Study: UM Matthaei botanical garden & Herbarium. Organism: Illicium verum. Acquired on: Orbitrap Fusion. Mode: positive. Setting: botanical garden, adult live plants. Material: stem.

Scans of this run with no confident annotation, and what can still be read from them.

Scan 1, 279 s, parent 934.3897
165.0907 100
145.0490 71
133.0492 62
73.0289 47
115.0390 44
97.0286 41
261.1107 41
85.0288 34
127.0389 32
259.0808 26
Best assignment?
Best ion formula, uncertain: C42H64NO22+.
Peak assignments: 73.0289 = C3H5O2+ | 85.0288 = C4H5O2+ | 97.0286 = C5H5O2+ | 115.0390 = C5H7O3+ | 127.0389 = C6H7O3+ | 133.0492 = C5H9O4+ | 145.0490 = C6H9O4+ | 165.0907 = C10H13O2+ | 259.0808 = C11H15O7+

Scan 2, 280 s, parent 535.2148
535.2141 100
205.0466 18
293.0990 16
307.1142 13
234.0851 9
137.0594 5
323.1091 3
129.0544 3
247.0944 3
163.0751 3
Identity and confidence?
Tentatively COc1cc(C(O)C(CO)Oc2c(OC)cc(CCCO)cc2OC)cc(OC)c1OC(CO)CO (C25H36O11, [M+Na]+).
Structure candidates for C25H36O11 [M+Na]+, most likely first: COc1cc(C(O)C(CO)Oc2c(OC)cc(CCCO)cc2OC)cc(OC)c1OC(CO)CO, p=70% | something else, p=30%
Peak assignments: 129.0544 = C6H9O3+ | 137.0594 = C8H9O2+ | 163.0751 = C10H11O2+ | 205.0466 = C9H10NaO4+ | 234.0851 = C11H15NaO4+• | 247.0944 = C12H16NaO4+ | 293.0990 = C13H18NaO6+ | 307.1142 = C14H20NaO6+ | 323.1091 = C14H20NaO7+ | 535.2141 = precursor

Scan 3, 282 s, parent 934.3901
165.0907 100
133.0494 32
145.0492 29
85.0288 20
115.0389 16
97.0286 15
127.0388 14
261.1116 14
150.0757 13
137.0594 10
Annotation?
Best ion formula, uncertain: C42H64NO22+.
Peak assignments: 85.0288 = C4H5O2+ | 97.0286 = C5H5O2+ | 115.0389 = C5H7O3+ | 127.0388 = C6H7O3+ | 133.0494 = C5H9O4+ | 137.0594 = C8H9O2+ | 145.0492 = C6H9O4+ | 150.0757 = C5H12NO4+ | 165.0907 = C10H13O2+ | 261.1116 = C15H17O4+

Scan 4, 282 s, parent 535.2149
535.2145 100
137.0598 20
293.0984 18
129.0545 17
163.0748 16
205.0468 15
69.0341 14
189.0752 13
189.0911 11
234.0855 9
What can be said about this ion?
Tentatively COc1cc(C(O)C(CO)Oc2c(OC)cc(CCCO)cc2OC)cc(OC)c1OC(CO)CO (C25H36O11, [M+Na]+). A better scan would help confirm this.
Structure candidates for C25H36O11 [M+Na]+, most likely first: COc1cc(C(O)C(CO)Oc2c(OC)cc(CCCO)cc2OC)cc(OC)c1OC(CO)CO, p=66% | something else, p=34%
Peak assignments: 69.0341 = C4H5O+ | 129.0545 = C6H9O3+ | 137.0598 = C8H9O2+ | 163.0748 = C10H11O2+ | 189.0752 = C8H13O5+ | 189.0911 = C12H13O2+ | 205.0468 = C9H10NaO4+ | 234.0855 = C11H15NaO4+• | 293.0984 = C13H18NaO6+ | 535.2145 = precursor

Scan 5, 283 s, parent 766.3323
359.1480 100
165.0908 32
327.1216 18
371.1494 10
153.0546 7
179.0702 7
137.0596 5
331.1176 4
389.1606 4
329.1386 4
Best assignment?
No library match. No formula scored well. Fragments with one fitting formula: 165.0908 C10H13O2+, 153.0546 C8H9O3+, 137.0596 C8H9O2+.

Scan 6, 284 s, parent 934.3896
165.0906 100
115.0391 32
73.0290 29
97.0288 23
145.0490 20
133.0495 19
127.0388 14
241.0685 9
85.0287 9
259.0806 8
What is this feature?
Best ion formula, uncertain: C42H64NO22+.
Peak assignments: 73.0290 = C3H5O2+ | 85.0287 = C4H5O2+ | 97.0288 = C5H5O2+ | 115.0391 = C5H7O3+ | 127.0388 = C6H7O3+ | 133.0495 = C5H9O4+ | 145.0490 = C6H9O4+ | 165.0906 = C10H13O2+ | 259.0806 = C11H15O7+

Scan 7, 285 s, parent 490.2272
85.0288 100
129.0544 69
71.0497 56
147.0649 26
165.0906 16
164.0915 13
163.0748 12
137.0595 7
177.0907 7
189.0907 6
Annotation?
Tentatively Eugenol rutinoside, C=CCc1ccc(OC2OC(COC3OC(C)C(O)C(O)C3O)C(O)C(O)C2O)c(OC)c1 or a related isomer (C22H32O11, [M+NH4]+).
Structure candidates for C22H32O11 [M+NH4]+, most likely first: Eugenol rutinoside, C=CCc1ccc(OC2OC(COC3OC(C)C(O)C(O)C3O)C(O)C(O)C2O)c(OC)c1, p=35% | something else, p=65%
Peak assignments: 71.0497 = C4H7O+ | 85.0288 = C4H5O2+ | 129.0544 = C6H9O3+ | 137.0595 = C8H9O2+ | 147.0649 = C6H11O4+ | 163.0748 = C10H11O2+ | 164.0915 = C6H14NO4+ | 165.0906 = C10H13O2+ | 177.0907 = C11H13O2+ | 189.0907 = C12H13O2+

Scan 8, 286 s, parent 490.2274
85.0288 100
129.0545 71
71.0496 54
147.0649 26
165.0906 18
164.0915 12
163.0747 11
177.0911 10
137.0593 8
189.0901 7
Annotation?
Tentatively Eugenol rutinoside, C=CCc1ccc(OC2OC(COC3OC(C)C(O)C(O)C3O)C(O)C(O)C2O)c(OC)c1 or a related isomer (C22H32O11, [M+NH4]+).
Structure candidates for C22H32O11 [M+NH4]+, most likely first: Eugenol rutinoside, C=CCc1ccc(OC2OC(COC3OC(C)C(O)C(O)C3O)C(O)C(O)C2O)c(OC)c1, p=35% | something else, p=65%
Peak assignments: 71.0496 = C4H7O+ | 85.0288 = C4H5O2+ | 129.0545 = C6H9O3+ | 137.0593 = C8H9O2+ | 147.0649 = C6H11O4+ | 163.0747 = C10H11O2+ | 164.0915 = C6H14NO4+ | 165.0906 = C10H13O2+ | 177.0911 = C11H13O2+ | 189.0901 = C12H13O2+

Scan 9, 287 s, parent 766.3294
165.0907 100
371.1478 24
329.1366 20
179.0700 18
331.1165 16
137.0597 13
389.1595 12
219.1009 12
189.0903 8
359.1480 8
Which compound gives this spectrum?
C37H52NO16+; most likely C37H48O16 as [M+NH4]+. No structure assigned. A better scan would help confirm this.
Peak assignments: 137.0597 = C8H9O2+ | 165.0907 = C10H13O2+ | 179.0700 = C10H11O3+ | 189.0903 = C12H13O2+ | 219.1009 = C13H15O3+ | 331.1165 = C18H19O6+ | 359.1480 = C20H23O6+ | 371.1478 = C21H23O6+ | 389.1595 = C21H25O7+

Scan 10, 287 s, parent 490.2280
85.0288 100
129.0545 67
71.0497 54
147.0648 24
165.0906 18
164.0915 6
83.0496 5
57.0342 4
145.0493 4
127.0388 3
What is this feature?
Tentatively Eugenol rutinoside, C=CCc1ccc(OC2OC(COC3OC(C)C(O)C(O)C3O)C(O)C(O)C2O)c(OC)c1 or a related isomer (C22H32O11, [M+NH4]+).
Structure candidates for C22H32O11 [M+NH4]+, most likely first: Eugenol rutinoside, C=CCc1ccc(OC2OC(COC3OC(C)C(O)C(O)C3O)C(O)C(O)C2O)c(OC)c1, p=35% | something else, p=65%
Peak assignments: 57.0342 = C3H5O+ | 71.0497 = C4H7O+ | 83.0496 = C5H7O+ | 85.0288 = C4H5O2+ | 129.0545 = C6H9O3+ | 147.0648 = C6H11O4+ | 164.0915 = C6H14NO4+ | 165.0906 = C10H13O2+

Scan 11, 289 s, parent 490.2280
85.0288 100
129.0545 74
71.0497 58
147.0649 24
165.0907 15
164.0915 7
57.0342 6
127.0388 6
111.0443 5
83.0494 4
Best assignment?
Tentatively Eugenol rutinoside, C=CCc1ccc(OC2OC(COC3OC(C)C(O)C(O)C3O)C(O)C(O)C2O)c(OC)c1 or a related isomer (C22H32O11, [M+NH4]+).
Structure candidates for C22H32O11 [M+NH4]+, most likely first: Eugenol rutinoside, C=CCc1ccc(OC2OC(COC3OC(C)C(O)C(O)C3O)C(O)C(O)C2O)c(OC)c1, p=35% | something else, p=65%
Peak assignments: 57.0342 = C3H5O+ | 71.0497 = C4H7O+ | 83.0494 = C5H7O+ | 85.0288 = C4H5O2+ | 111.0443 = C6H7O2+ | 127.0388 = C6H7O3+ | 129.0545 = C6H9O3+ | 147.0649 = C6H11O4+ | 164.0915 = C6H14NO4+ | 165.0907 = C10H13O2+

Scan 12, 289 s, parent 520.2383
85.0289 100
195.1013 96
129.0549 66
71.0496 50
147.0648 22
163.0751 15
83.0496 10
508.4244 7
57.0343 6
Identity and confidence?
Tentatively C=CCc1cc(OC)c(OC2OC(COC3OC(C)C(O)C(O)C3O)C(O)C(O)C2O)c(OC)c1 or a related isomer (C23H34O12, [M+NH4]+). Class: Organooxygen compounds.
Structure candidates for C23H34O12 [M+NH4]+, most likely first: C=CCc1cc(OC)c(OC2OC(COC3OC(C)C(O)C(O)C3O)C(O)C(O)C2O)c(OC)c1, p=38% | something else, p=62%
Peak assignments: 57.0343 = C3H5O+ | 71.0496 = C4H7O+ | 83.0496 = C5H7O+ | 85.0289 = C4H5O2+ | 129.0549 = C6H9O3+ | 147.0648 = C6H11O4+ | 163.0751 = C10H11O2+ | 195.1013 = C11H15O3+

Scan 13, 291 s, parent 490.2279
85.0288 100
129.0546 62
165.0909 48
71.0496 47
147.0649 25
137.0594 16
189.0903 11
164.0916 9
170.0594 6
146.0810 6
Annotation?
Tentatively Eugenol rutinoside, C=CCc1ccc(OC2OC(COC3OC(C)C(O)C(O)C3O)C(O)C(O)C2O)c(OC)c1 or a related isomer (C22H32O11, [M+NH4]+).
Structure candidates for C22H32O11 [M+NH4]+, most likely first: Eugenol rutinoside, C=CCc1ccc(OC2OC(COC3OC(C)C(O)C(O)C3O)C(O)C(O)C2O)c(OC)c1, p=35% | something else, p=65%
Peak assignments: 71.0496 = C4H7O+ | 85.0288 = C4H5O2+ | 129.0546 = C6H9O3+ | 137.0594 = C8H9O2+ | 147.0649 = C6H11O4+ | 164.0916 = C6H14NO4+ | 165.0909 = C10H13O2+ | 170.0594 = C11H8NO+ | 189.0903 = C12H13O2+

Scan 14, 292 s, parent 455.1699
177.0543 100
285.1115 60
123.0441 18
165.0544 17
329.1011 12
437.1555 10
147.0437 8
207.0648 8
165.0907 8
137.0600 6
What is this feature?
C25H27O8+; most likely C25H26O8 as [M+H]+. No structure assigned.
Peak assignments: 123.0441 = C7H7O2+ | 137.0600 = C8H9O2+ | 147.0437 = C9H7O2+ | 165.0544 = C9H9O3+ | 165.0907 = C10H13O2+ | 177.0543 = C10H9O3+ | 207.0648 = C11H11O4+ | 285.1115 = C17H17O4+ | 329.1011 = C18H17O6+

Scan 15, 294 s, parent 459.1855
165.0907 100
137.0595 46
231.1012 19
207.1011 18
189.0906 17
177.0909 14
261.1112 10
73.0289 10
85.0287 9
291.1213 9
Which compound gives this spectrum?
C21H31O11+; most likely C21H30O11 as [M+H]+. No structure assigned.
Peak assignments: 73.0289 = C3H5O2+ | 85.0287 = C4H5O2+ | 137.0595 = C8H9O2+ | 165.0907 = C10H13O2+ | 177.0909 = C11H13O2+ | 189.0906 = C12H13O2+ | 207.1011 = C12H15O3+ | 231.1012 = C14H15O3+ | 261.1112 = C15H17O4+

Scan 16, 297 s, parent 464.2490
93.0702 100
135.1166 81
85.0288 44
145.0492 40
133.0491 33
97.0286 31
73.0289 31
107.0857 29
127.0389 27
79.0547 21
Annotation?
Tentatively CC1(C)C2C=C(COC3OC(COC4OCC(O)(CO)C4O)C(O)C(O)C3O)CC1C2 or a related isomer (C21H34O10, [M+NH4]+). Class: Prenol lipids.
Structure candidates for C21H34O10 [M+NH4]+, most likely first: CC1(C)C2CC=C(COC3OC(COC4OCC(O)(CO)C4O)C(O)C(O)C3O)C1C2, p=7% | CC1(C)C2CC=C(COC3OC(COC4OC(CO)C(O)C4O)C(O)C(O)C3O)C1C2, p=6% | CC1(C)C2C=C(COC3OC(COC4OCC(O)(CO)C4O)C(O)C(O)C3O)CC1C2, p=6% | CC1(C)C2CC=C(COC3OC(COC4OCC(O)C(O)C4O)C(O)C(O)C3O)C1C2, p=5% | something else, p=76%
Peak assignments: 73.0289 = C3H5O2+ | 79.0547 = C6H7+ | 85.0288 = C4H5O2+ | 93.0702 = C7H9+ | 97.0286 = C5H5O2+ | 107.0857 = C8H11+ | 127.0389 = C6H7O3+ | 133.0491 = C5H9O4+ | 135.1166 = C10H15+ | 145.0492 = C6H9O4+

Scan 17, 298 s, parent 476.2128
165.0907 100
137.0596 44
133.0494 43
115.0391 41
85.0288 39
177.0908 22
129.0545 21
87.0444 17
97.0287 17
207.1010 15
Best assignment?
Tentatively C=CCc1ccc(OC2OC(COC3OCC(O)(OC)C3O)C(O)C(O)C2O)c(OC)c1 or a related isomer (C21H30O11, [M+NH4]+).
Peak assignments: 85.0288 = C4H5O2+ | 87.0444 = C4H7O2+ | 97.0287 = C5H5O2+ | 115.0391 = C5H7O3+ | 129.0545 = C6H9O3+ | 133.0494 = C5H9O4+ | 137.0596 = C8H9O2+ | 165.0907 = C10H13O2+ | 177.0908 = C11H13O2+ | 207.1010 = C12H15O3+

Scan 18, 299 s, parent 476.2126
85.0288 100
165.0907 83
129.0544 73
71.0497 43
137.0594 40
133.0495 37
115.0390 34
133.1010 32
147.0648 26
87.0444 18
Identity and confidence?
Tentatively C=CCc1ccc(OC2OC(COC3OCC(O)(OC)C3O)C(O)C(O)C2O)c(OC)c1 or a related isomer (C21H30O11, [M+NH4]+).
Peak assignments: 71.0497 = C4H7O+ | 85.0288 = C4H5O2+ | 87.0444 = C4H7O2+ | 115.0390 = C5H7O3+ | 129.0544 = C6H9O3+ | 133.0495 = C5H9O4+ | 133.1010 = C10H13+ | 137.0594 = C8H9O2+ | 147.0648 = C6H11O4+ | 165.0907 = C10H13O2+

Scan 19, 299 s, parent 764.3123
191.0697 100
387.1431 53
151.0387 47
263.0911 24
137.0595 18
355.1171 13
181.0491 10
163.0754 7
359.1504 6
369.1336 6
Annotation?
Tentatively COc1cc(C2OC(c3cc(OC)c(OC(CO)C(O)c4ccc(OC5OC(CO)C(O)C(O)C5O)c(OC)c4)c(OC)c3)C3COCC23)ccc1O or a related isomer (C37H46O16, [M+NH4]+). Class: Lignan glycosides.
Peak assignments: 137.0595 = C8H9O2+ | 151.0387 = C8H7O3+ | 163.0754 = C10H11O2+ | 181.0491 = C9H9O4+ | 191.0697 = C11H11O3+ | 263.0911 = C14H15O5+ | 355.1171 = C20H19O6+ | 369.1336 = C21H21O6+ | 387.1431 = C21H23O7+

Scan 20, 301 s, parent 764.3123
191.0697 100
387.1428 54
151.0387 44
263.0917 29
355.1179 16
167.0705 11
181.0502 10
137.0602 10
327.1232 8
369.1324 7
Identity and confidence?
Tentatively COc1cc(C2OC(c3cc(OC)c(OC(CO)C(O)c4ccc(OC5OC(CO)C(O)C(O)C5O)c(OC)c4)c(OC)c3)C3COCC23)ccc1O or a related isomer (C37H46O16, [M+NH4]+). Class: Lignan glycosides.
Peak assignments: 137.0602 = C8H9O2+ | 151.0387 = C8H7O3+ | 167.0705 = C9H11O3+ | 181.0502 = C9H9O4+ | 191.0697 = C11H11O3+ | 263.0917 = C14H15O5+ | 327.1232 = C19H19O5+ | 355.1179 = C20H19O6+ | 369.1324 = C21H21O6+ | 387.1428 = C21H23O7+

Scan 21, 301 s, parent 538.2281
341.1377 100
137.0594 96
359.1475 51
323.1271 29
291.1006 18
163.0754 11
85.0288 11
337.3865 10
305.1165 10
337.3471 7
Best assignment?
Tentatively Matairesinoside, COc1cc(CC2COC(=O)C2Cc2ccc(OC3OC(CO)C(O)C(O)C3O)c(OC)c2)ccc1O or a related isomer (C26H32O11, [M+NH4]+). Class: Lignan glycosides.
Structure candidates for C26H32O11 [M+NH4]+, most likely first: Matairesinoside, COc1cc(CC2COC(=O)C2Cc2ccc(OC3OC(CO)C(O)C(O)C3O)c(OC)c2)ccc1O, p=52% | Styraxlignolide d, COc1cc(CC2C(=O)OCC2Cc2ccc(OC3OC(CO)C(O)C(O)C3O)c(OC)c2)ccc1O, p=8% | something else, p=40%
Peak assignments: 85.0288 = C4H5O2+ | 137.0594 = C8H9O2+ | 163.0754 = C10H11O2+ | 291.1006 = C19H15O3+ | 341.1377 = C20H21O5+

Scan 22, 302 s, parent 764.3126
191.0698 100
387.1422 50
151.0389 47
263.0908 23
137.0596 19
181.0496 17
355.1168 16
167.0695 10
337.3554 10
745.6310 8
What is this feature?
Tentatively COc1cc(C2OC(c3cc(OC)c(OC(CO)C(O)c4ccc(OC5OC(CO)C(O)C(O)C5O)c(OC)c4)c(OC)c3)C3COCC23)ccc1O or a related isomer (C37H46O16, [M+NH4]+). Class: Lignan glycosides.
Peak assignments: 137.0596 = C8H9O2+ | 151.0389 = C8H7O3+ | 167.0695 = C9H11O3+ | 181.0496 = C9H9O4+ | 191.0698 = C11H11O3+ | 263.0908 = C14H15O5+ | 355.1168 = C20H19O6+

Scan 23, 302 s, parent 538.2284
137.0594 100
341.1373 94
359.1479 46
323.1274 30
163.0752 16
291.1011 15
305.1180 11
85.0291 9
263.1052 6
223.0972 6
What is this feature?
Tentatively Matairesinoside, COc1cc(CC2COC(=O)C2Cc2ccc(OC3OC(CO)C(O)C(O)C3O)c(OC)c2)ccc1O or a related isomer (C26H32O11, [M+NH4]+). Class: Lignan glycosides.
Structure candidates for C26H32O11 [M+NH4]+, most likely first: Matairesinoside, COc1cc(CC2COC(=O)C2Cc2ccc(OC3OC(CO)C(O)C(O)C3O)c(OC)c2)ccc1O, p=53% | Styraxlignolide d, COc1cc(CC2C(=O)OCC2Cc2ccc(OC3OC(CO)C(O)C(O)C3O)c(OC)c2)ccc1O, p=8% | something else, p=39%
Peak assignments: 85.0291 = C4H5O2+ | 137.0594 = C8H9O2+ | 163.0752 = C10H11O2+ | 223.0972 = C12H15O4+ | 291.1011 = C19H15O3+ | 341.1373 = C20H21O5+ | 359.1479 = C20H23O6+

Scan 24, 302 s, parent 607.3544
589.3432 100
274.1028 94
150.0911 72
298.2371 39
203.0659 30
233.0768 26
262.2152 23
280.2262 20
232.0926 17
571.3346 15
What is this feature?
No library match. No formula scored well. Neutral losses: H2O to 589.3432, 2 H2O to 571.3346. Fragments with one fitting formula: 150.0911 C9H12NO+.

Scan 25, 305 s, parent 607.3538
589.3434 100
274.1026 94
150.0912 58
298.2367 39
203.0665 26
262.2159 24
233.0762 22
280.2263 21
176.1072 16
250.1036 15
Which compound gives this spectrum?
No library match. No formula scored well. Neutral losses: H2O to 589.3434. Fragments with one fitting formula: 150.0912 C9H12NO+.

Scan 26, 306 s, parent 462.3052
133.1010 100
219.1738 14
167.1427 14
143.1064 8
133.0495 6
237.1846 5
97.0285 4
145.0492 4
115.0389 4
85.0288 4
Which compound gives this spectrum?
Best ion formula, uncertain: C23H44NO8+.
Peak assignments: 97.0285 = C5H5O2+ | 133.0495 = C5H9O4+ | 133.1010 = C10H13+ | 143.1064 = C8H15O2+ | 145.0492 = C6H9O4+ | 167.1427 = C11H19O+ | 219.1738 = C15H23O+ | 237.1846 = C15H25O2+

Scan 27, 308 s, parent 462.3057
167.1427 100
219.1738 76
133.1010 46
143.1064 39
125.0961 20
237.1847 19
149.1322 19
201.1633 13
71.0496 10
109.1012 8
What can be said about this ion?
C23H44NO8+; most likely C23H40O8 as [M+NH4]+. No structure assigned.
Peak assignments: 71.0496 = C4H7O+ | 109.1012 = C8H13+ | 125.0961 = C8H13O+ | 133.1010 = C10H13+ | 143.1064 = C8H15O2+ | 149.1322 = C11H17+ | 167.1427 = C11H19O+ | 201.1633 = C15H21+ | 219.1738 = C15H23O+ | 237.1847 = C15H25O2+

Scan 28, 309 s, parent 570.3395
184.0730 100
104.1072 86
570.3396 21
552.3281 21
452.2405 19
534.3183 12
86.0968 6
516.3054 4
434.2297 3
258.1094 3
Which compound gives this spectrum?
Tentatively the lipid LPC 18:1;O3 (C26H52NO10P, [M+H]+).
Peak assignments: 86.0968 = C5H12N+ | 104.1072 = C5H14NO+ | 184.0730 = C5H15NO4P+ | 452.2405 = C20H39NO8P+ | 534.3183 = C26H49NO8P+ (loss of 2 H2O) | 552.3281 = C26H51NO9P+ (loss of H2O) | 570.3396 = precursor

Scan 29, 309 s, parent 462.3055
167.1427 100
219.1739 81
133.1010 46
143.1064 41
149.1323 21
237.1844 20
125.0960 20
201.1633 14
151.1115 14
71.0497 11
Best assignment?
C23H44NO8+; most likely C23H40O8 as [M+NH4]+. No structure assigned.
Peak assignments: 71.0497 = C4H7O+ | 125.0960 = C8H13O+ | 133.1010 = C10H13+ | 143.1064 = C8H15O2+ | 149.1323 = C11H17+ | 151.1115 = C10H15O+ | 167.1427 = C11H19O+ | 201.1633 = C15H21+ | 219.1739 = C15H23O+ | 237.1844 = C15H25O2+

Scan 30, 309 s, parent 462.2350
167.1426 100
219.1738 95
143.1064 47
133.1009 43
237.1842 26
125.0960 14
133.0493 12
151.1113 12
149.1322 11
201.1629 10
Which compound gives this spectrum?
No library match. No formula scored well. Fragments with one fitting formula: 167.1426 C11H19O+, 151.1113 C10H15O+, 149.1322 C11H17+, 143.1064 C8H15O2+, 133.1009 C10H13+, 133.0493 C5H9O4+, 125.0960 C8H13O+.

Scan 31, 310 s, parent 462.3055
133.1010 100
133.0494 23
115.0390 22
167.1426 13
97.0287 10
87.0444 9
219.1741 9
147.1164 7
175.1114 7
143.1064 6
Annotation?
Best ion formula, uncertain: C23H44NO8+.
Peak assignments: 87.0444 = C4H7O2+ | 97.0287 = C5H5O2+ | 115.0390 = C5H7O3+ | 133.0494 = C5H9O4+ | 133.1010 = C10H13+ | 143.1064 = C8H15O2+ | 147.1164 = C11H15+ | 167.1426 = C11H19O+ | 175.1114 = C12H15O+ | 219.1741 = C15H23O+

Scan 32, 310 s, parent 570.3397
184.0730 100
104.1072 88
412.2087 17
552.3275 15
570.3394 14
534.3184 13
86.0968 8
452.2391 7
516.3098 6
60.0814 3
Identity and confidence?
Tentatively the lipid LPC 18:1;O3 (C26H52NO10P, [M+H]+).
Peak assignments: 86.0968 = C5H12N+ | 104.1072 = C5H14NO+ | 184.0730 = C5H15NO4P+ | 412.2087 = C17H35NO8P+ | 452.2391 = C20H39NO8P+ | 534.3184 = C26H49NO8P+ (loss of 2 H2O) | 552.3275 = C26H51NO9P+ (loss of H2O) | 570.3394 = precursor

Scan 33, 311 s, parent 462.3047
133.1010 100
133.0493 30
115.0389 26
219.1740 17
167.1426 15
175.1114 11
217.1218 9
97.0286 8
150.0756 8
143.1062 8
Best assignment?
Best ion formula, uncertain: C23H44NO8+.
Peak assignments: 97.0286 = C5H5O2+ | 115.0389 = C5H7O3+ | 133.0493 = C5H9O4+ | 133.1010 = C10H13+ | 143.1062 = C8H15O2+ | 150.0756 = C5H12NO4+ | 167.1426 = C11H19O+ | 175.1114 = C12H15O+ | 217.1218 = C14H17O2+ | 219.1740 = C15H23O+

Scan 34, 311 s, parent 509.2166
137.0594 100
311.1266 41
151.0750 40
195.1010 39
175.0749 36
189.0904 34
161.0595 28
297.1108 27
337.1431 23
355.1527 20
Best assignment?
C29H33O8+; most likely C29H32O8 as [M+H]+. No structure assigned.
Peak assignments: 137.0594 = C8H9O2+ | 151.0750 = C9H11O2+ | 161.0595 = C10H9O2+ | 175.0749 = C11H11O2+ | 189.0904 = C12H13O2+ | 195.1010 = C11H15O3+ | 311.1266 = C19H19O4+ | 337.1431 = C21H21O4+ | 355.1527 = C21H23O5+
